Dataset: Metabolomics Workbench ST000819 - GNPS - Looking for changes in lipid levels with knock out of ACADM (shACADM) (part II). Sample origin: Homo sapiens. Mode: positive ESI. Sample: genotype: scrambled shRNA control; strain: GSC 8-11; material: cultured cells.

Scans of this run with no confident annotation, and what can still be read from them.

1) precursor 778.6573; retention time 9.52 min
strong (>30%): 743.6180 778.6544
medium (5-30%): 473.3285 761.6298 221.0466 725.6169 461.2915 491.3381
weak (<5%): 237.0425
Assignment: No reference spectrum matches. No confident formula. Neutral losses: NH3 to 761.6298, H2O + NH3 to 743.6180.

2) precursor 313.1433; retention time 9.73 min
strong (>30%): 149.0226 [C8H5O3+] 91.0551 [C7H7+] 313.1431 [C19H21O4+ precursor] 205.0852 [C12H13O3+]
medium (5-30%): 296.2097 278.2283 59.0643 170.1134
weak (<5%): 239.0698 [C15H11O3+ (C4H10O lost)]
Assignment: [M+H]+ of C19H20O4; probably Benzyl butyl phthalate, CCCCOC(=O)c1ccccc1C(=O)OCc1ccccc1 or a near isomer. (p = 0.79).
Candidates for C19H20O4 [M+H]+, with the chance of each: Benzyl butyl phthalate, CCCCOC(=O)c1ccccc1C(=O)OCc1ccccc1, p=0.44 | none of these, p=0.56

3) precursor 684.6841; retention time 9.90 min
strong (>30%): 649.6471 [C43H85O3+ (H2O + NH3 lost)] 667.6531 313.2730 [C19H37O3+]
medium (5-30%): 684.6815 [C43H90NO4+ precursor]
Assignment: Likely formula C43H86O4 ([M+NH4]+, ion C43H90NO4+). (p = 1.00)

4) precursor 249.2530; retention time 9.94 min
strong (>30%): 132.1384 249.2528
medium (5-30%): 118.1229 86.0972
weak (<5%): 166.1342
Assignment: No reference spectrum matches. No confident formula. Fragments with one fitting formula: 132.1384 C7H18NO+, 118.1229 C6H16NO+.

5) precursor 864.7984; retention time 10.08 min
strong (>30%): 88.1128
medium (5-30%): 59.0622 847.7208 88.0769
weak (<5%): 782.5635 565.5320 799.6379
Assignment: Ion formula C54H106NO6+; adduct and structure open. This scan alone may not settle the call. (p = 0.90)

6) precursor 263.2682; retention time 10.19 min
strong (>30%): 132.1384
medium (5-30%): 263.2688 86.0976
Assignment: Possibly a dimer of the ion at 132.1384. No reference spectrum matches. No confident formula. Fragments with one fitting formula: 132.1384 C7H18NO+.

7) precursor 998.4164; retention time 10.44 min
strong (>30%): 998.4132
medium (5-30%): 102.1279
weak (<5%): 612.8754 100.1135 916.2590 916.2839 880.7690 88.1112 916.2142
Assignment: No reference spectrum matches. No confident formula. Fragments with one fitting formula: 102.1279 C6H16N+, 88.1112 C5H14N+.

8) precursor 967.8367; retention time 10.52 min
strong (>30%): 967.8409 [C61H111N2O6+ precursor]
medium (5-30%): 882.7563 [C56H100NO6+ (C5H11N lost)] 59.0638
weak (<5%): 907.7187 931.7293 931.7729
Assignment: Tentative composition C61H111N2O6+. This ion alone may not settle the call. (p = 0.87)

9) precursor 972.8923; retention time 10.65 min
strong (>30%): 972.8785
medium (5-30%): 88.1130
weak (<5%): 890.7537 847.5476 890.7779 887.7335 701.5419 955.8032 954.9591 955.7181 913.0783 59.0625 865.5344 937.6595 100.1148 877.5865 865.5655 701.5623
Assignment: Tentative composition C62H118NO6+.

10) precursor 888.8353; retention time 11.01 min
strong (>30%): 888.8329 [C57H110NO5+ precursor] 603.5329 [C39H71O4+] 615.5688 [C41H75O3+]
medium (5-30%): 605.5437 631.5620 [C41H75O4+] 565.5520 [C37H73O3+] 537.5221 [C35H69O3+] 871.8091 [C57H107O5+ (NH3 lost)] 619.5990 [C41H79O3+] 577.5159 [C37H69O4+]
weak (<5%): 617.5823 [C41H77O3+] 629.5477 601.5187 643.6008 [C43H79O3+] 593.5867 [C39H77O3+] 587.5382 [C39H71O3+] 549.4863 [C35H65O4+] 591.5704 [C39H75O3+] 589.5510 [C39H73O3+] 563.5351 [C37H71O3+] 561.5243 [C37H69O3+]
Assignment: Likely formula C57H106O5 ([M+NH4]+, ion C57H110NO5+). (p = 0.86)

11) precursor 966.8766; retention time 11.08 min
strong (>30%): 966.8766 [C63H116NO5+ precursor]
medium (5-30%): 949.8510 [C63H113O5+ (NH3 lost)] 619.5986 [C41H79O3+] 617.5839 [C41H77O3+] 591.5690 [C39H75O3+] 693.6152 [C47H81O3+]
weak (<5%): 667.5961 645.6147 [C43H81O3+] 615.5676 [C41H75O3+] 695.6290 [C47H83O3+] 643.5975 [C43H79O3+] 679.5597 639.5675 [C43H75O3+] 721.6489 [C49H85O3+] 681.5770 [C45H77O4+] 641.5851 [C43H77O3+] 707.5895 611.5392 [C41H71O3+] 669.6123 [C45H81O3+] 599.4937
Assignment: Tentative composition C63H116NO5+. This ion alone may not settle the call. (p = 0.55)

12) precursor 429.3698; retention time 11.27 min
strong (>30%): 429.3709 [C29H49O2+ precursor]
medium (5-30%): 165.0904 [C10H13O2+]
weak (<5%): 383.3298 [C27H43O+ (C2H6O lost)] 163.1126 [C11H15O+] 205.1225 [C13H17O2+] 191.1055 [C12H15O2+] 177.0901 [C11H13O2+] 411.3597 [C29H47O+ (H2O lost)] 401.3430 [C27H45O2+ (C2H4 lost)] 219.1366 [C14H19O2+] 149.0969 [C10H13O+] 88.1128 233.1542 [C15H21O2+] 303.2309 [C20H31O2+] 175.1100 201.1257 [C14H17O+] 187.1131 [C13H15O+] 189.1265 [C13H17O+] 203.1419 [C14H19O+]
Assignment: Tentative composition C29H49O2+. This scan alone may not settle the call. (p = 0.86).
Candidates, with the chance of each: Cc1c(C)c2c(c(C)c1O)C=CC(C)(CCCC(C)CCCC(C)CCCC(C)C)O2 as [M+H]+, p=0.10 | Tocopherylquinone, CC1=C(C)C(=O)C(CCC(C)(O)CCCC(C)CCCC(C)CCCC(C)C)=C(C)C1=O as [M+H-H2O]+, p=0.07 | Cc1c(C)c2c(c(C)c1O)CCC(C)(CCCC(C)CCCC(C)CCCC(C)(C)O)O2 as [M+H-H2O]+, p=0.03 | 13-hydroxy-alpha-tocopherol, Cc1c(C)c2c(c(C)c1O)CCC(C)(CCCC(C)CCCC(C)CCCC(C)CO)O2 as [M+H-H2O]+, p=0.03 | none of these, p=0.77

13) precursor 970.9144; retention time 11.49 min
strong (>30%): 970.9081 [C63H120NO5+ precursor] 697.6445 [C47H85O3+]
medium (5-30%): 647.6312 [C43H83O3+] 953.8864 [C63H117O5+ (NH3 lost)] 699.6614 [C47H87O3+] 671.6298 [C45H83O3+] 673.6475 [C45H85O3+] 601.5160 [C39H69O4+] 619.6030 [C41H79O3+]
weak (<5%): 621.6162 [C41H81O3+] 603.5302 [C39H71O4+] 675.6630 [C45H87O3+] 725.6787 [C49H89O3+] 645.6173 [C43H81O3+]
Assignment: Tentative composition C63H120NO5+.

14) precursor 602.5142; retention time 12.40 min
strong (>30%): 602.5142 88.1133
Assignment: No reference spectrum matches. Tentative formulas, best first: C38H68NO4+, score 0.38. Fragments with one fitting formula: 88.1133 C5H14N+.

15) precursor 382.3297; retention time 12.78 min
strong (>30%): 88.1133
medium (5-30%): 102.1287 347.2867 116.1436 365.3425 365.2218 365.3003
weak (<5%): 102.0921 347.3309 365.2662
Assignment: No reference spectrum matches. Tentative formulas, best first: C23H44NO3+, score 0.79. The first would be C23H43NO3 as [M+H]+. Assuming C23H44NO3+: assigned ions: 116.1436 C7H18N+, 102.1287 C6H16N+, 102.0921 C5H12NO+, 88.1133 C5H14N+.
